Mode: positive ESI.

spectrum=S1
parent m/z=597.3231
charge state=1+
83.0861 <2%> [C6H11+]
89.0602 <4%> [C4H9O2+]
97.1016 <6%> [C7H13+]
107.0858 <3%> [C8H11+]
125.0962 <9%>
183.0992 <6%> [C8H16NaO3+]
189.1119 <5%> [C9H17O4+]
211.0939 <14%> [C9H16NaO4+]
227.1274 <10%> [C12H19O4+]
249.1092 <2%> [C12H18NaO4+]
409.2191 <22%> [C20H34NaO7+]
410.2223 <6%>
437.2143 <8%> [C21H34NaO8+]
597.3241 <100%> [C29H50NaO11+ precursor]
ID: Tentative composition C29H50NaO11+. Retention time: 4.8 min.

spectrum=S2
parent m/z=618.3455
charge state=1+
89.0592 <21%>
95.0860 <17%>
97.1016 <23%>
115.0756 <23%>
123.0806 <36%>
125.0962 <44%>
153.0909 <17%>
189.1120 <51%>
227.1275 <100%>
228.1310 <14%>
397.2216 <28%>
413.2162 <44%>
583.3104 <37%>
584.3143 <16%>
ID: Neutral losses: H2O + NH3 to 583.3104. Low-mass fragments fit 115.0756 C6H11O2+, 97.1016 C7H13+, 95.0860 C7H11+, 89.0592 C4H9O2+. Possible markers: 89.0592 (polyethylene glycol unit). Retention time: 4.8 min.

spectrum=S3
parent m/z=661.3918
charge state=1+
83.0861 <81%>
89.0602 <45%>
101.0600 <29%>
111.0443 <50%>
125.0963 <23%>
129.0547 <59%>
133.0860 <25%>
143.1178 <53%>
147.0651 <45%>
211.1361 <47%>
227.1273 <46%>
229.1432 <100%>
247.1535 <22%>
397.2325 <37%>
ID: Low-mass fragments fit 111.0443 C6H7O2+, 101.0600 C5H9O2+, 89.0602 C4H9O2+, 83.0861 C6H11+. Possible markers: 89.0602 (polyethylene glycol unit). Retention time: 4.8 min.

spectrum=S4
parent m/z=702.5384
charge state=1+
81.0705 <10%> [C6H9+]
87.0446 <19%> [C4H7O2+]
89.0602 <41%> [C4H9O2+]
95.0859 <10%> [C7H11+]
99.0808 <13%> [C6H11O+]
107.0870 <11%>
115.0756 <25%> [C6H11O2+]
117.0912 <100%> [C6H13O2+]
125.0962 <16%>
133.0860 <23%>
175.1328 <46%> [C9H19O3+]
189.1117 <11%> [C9H17O4+]
227.1272 <19%> [C12H19O4+]
233.1782 <15%> [C15H23NO+•]
ID: Tentative composition C35H76NO12+. This spectrum alone may not be enough to confirm it. Retention time: 4.8 min.

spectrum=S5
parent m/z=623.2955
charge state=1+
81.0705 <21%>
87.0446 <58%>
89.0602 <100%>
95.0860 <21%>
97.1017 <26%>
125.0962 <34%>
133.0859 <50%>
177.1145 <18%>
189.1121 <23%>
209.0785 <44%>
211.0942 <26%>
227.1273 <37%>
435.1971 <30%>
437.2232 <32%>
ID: Low-mass fragments fit 97.1017 C7H13+, 95.0860 C7H11+, 89.0602 C4H9O2+, 87.0446 C4H7O2+, 81.0705 C6H9+. Possible markers: 89.0602 (polyethylene glycol unit). Retention time: 4.8 min.

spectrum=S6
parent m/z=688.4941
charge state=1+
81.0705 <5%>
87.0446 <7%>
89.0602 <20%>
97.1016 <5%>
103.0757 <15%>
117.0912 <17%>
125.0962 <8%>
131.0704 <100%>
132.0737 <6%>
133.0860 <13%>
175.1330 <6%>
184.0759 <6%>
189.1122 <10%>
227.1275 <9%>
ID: Low-mass fragments fit 117.0912 C6H13O2+, 103.0757 C5H11O2+, 97.1016 C7H13+, 89.0602 C4H9O2+, 87.0446 C4H7O2+, 81.0705 C6H9+. Possible markers: 89.0602 (polyethylene glycol unit). Retention time: 4.8 min.

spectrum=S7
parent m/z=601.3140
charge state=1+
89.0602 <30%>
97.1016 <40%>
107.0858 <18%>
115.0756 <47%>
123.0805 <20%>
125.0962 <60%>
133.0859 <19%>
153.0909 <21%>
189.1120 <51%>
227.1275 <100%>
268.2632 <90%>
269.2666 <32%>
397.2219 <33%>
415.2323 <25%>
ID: Tentative formulas, best first: C32H45N2O9+ (score 0.14, explains 92%). Low-mass fragments fit 107.0858 C8H11+, 97.1016 C7H13+, 89.0602 C4H9O2+. Possible markers: 89.0602 (polyethylene glycol unit). Retention time: 4.8 min.

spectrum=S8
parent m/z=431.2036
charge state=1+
83.0497 <4%>
107.0858 <13%> [C8H11+]
111.0443 <4%> [C6H7O2+]
119.0857 <100%> [C9H11+]
120.0890 <5%>
129.0546 <7%> [C6H9O3+]
133.0648 <74%> [C9H9O+]
134.0681 <8%>
135.0804 <36%> [C9H11O+]
147.0650 <4%> [C6H11O4+]
151.0753 <4%>
279.1223 <3%>
281.1378 <3%>
298.2734 <5%>
ID: Tentative composition C24H31O7+. Retention time: 4.8 min.

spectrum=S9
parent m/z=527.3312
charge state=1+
81.0705 <33%> [C6H9+]
83.0861 <23%> [C6H11+]
89.0602 <63%>
93.0703 <23%> [C7H9+]
95.0860 <45%> [C7H11+]
97.1016 <23%> [C7H13+]
99.0808 <21%> [C6H11O+]
107.0859 <30%> [C8H11+]
109.1016 <27%> [C8H13+]
125.0962 <48%>
133.0860 <38%>
157.1224 <28%> [C9H17O2+]
189.1120 <23%> [C9H17O4+]
527.3344 <100%> [C30H48NaO6+ precursor]
ID: C30H48NaO6+; most likely C30H48O6 as [M+Na]+. No structure assigned. This scan alone may not settle the call. Retention time: 4.9 min.

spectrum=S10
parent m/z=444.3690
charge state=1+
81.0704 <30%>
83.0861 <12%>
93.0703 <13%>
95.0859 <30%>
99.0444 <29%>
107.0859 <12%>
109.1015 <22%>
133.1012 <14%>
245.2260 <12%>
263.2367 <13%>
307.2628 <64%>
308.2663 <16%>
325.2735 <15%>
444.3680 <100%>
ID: Tentative formulas, best first: C25H50NO5+ (score 0.40, explains 69%). Low-mass fragments fit 109.1015 C8H13+, 107.0859 C8H11+, 99.0444 C5H7O2+, 95.0859 C7H11+, 93.0703 C7H9+, 83.0861 C6H11+, 81.0704 C6H9+. Retention time: 4.9 min.

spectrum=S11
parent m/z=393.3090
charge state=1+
81.0705 <10%> [C6H9+]
93.0704 <9%> [C7H9+]
95.0860 <11%> [C7H11+]
107.0859 <8%> [C8H11+]
125.0963 <9%>
126.0527 <47%> [C4H9NNaO2+]
149.0233 <10%>
268.2632 <23%> [C17H34NO+]
290.2451 <41%> [C17H33NNaO+]
291.2487 <8%>
335.3029 <51%> [C19H40N2NaO+]
336.3061 <16%>
353.1367 <30%>
393.3089 <100%> [C21H42N2NaO3+ precursor]
ID: Tentatively Myristamidopropyl betaine, CCCCCCCCCCCCCC(=O)NCCC[N+](C)(C)CC(=O)[O-] or a related isomer (C21H42N2O3, [M+Na]+). This scan alone may not settle the call. Retention time: 4.9 min.
Ranked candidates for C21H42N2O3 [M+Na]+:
  Myristamidopropyl betaine, CCCCCCCCCCCCCC(=O)NCCC[N+](C)(C)CC(=O)[O-]: 0.61
  not listed: 0.39

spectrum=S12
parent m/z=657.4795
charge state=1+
87.0446 <7%> [C4H7O2+]
89.0602 <16%> [C4H9O2+ (piece *COC(C)CO)]
97.1016 <8%> [C7H13+]
99.0808 <11%> [C6H11O+]
115.0756 <29%> [C6H11O2+]
117.0912 <100%> [C6H13O2+]
125.0962 <13%>
133.0860 <10%>
148.9878 <17%>
175.1328 <32%> [C9H19O3+]
189.1120 <9%> [C9H17O4+]
227.1274 <27%> [C12H19O4+]
233.1743 <11%> [C12H25O4+]
447.3465 <9%>
ID: [M+H]+ of C33H68O12, probably PPG (11), CC(O)COC(C)COC(C)COC(C)COC(C)COC(C)COC(C)COC(C)COC(C)COC(C)COC(C)CO. Class: Organooxygen compounds. This scan alone may not settle the call. Retention time: 4.9 min.
Ranked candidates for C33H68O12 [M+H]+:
  PPG (11), CC(O)COC(C)COC(C)COC(C)COC(C)COC(C)COC(C)COC(C)COC(C)COC(C)COC(C)CO: 0.78
  not listed: 0.22

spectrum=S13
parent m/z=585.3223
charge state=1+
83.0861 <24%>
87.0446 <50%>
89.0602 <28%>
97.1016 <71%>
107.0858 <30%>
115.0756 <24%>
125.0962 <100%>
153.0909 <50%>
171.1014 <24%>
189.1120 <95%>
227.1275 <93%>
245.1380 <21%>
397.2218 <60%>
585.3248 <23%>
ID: Low-mass fragments fit 115.0756 C6H11O2+, 107.0858 C8H11+, 97.1016 C7H13+, 89.0602 C4H9O2+, 87.0446 C4H7O2+, 83.0861 C6H11+. Possible markers: 89.0602 (polyethylene glycol unit). Retention time: 4.9 min.

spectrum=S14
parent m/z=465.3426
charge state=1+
81.0705 <22%> [C6H9+]
89.0604 <4%>
97.0653 <15%> [C6H9O+]
99.0809 <46%> [C6H11O+]
101.0965 <10%> [C6H13O+]
107.0858 <4%> [C8H11+]
109.1014 <4%> [C8H13+]
115.0756 <51%> [C6H11O2+]
117.0913 <20%> [C6H13O2+]
157.1223 <100%> [C9H17O2+]
158.1256 <12%>
175.1353 <6%>
215.1671 <4%>
447.3476 <6%>
ID: C24H49O8+; most likely C24H48O8 as [M+H]+. No structure assigned. Retention time: 4.9 min.
Ranked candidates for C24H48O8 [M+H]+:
  C=CCOCC(C)OCC(C)OCC(C)OCC(C)OCC(C)OCC(C)OCC(C)O (in silico): 0.16
  CCC(C)(C)C(=O)OCC(C)OCC(C)OCC(C)OCC(C)OCC(C)OCC(C)O: 0.03
  not listed: 0.81

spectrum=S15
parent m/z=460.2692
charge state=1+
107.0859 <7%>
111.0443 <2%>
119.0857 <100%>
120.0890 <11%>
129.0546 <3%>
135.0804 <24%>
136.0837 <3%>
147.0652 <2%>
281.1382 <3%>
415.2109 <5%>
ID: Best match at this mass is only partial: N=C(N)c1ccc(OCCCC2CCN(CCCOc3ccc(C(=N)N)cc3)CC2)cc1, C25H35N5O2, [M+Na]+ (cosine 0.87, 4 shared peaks). Low-mass fragments fit 119.0857 C9H11+, 107.0859 C8H11+. Retention time: 4.9 min.

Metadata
Source given for the study: environmental samples
MS platform: Q Exactive
Preparation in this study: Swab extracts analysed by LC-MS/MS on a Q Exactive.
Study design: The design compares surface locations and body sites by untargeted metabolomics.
Area: driver
Material: car surface swab
Title: MS Human habitat Group 3
Accession: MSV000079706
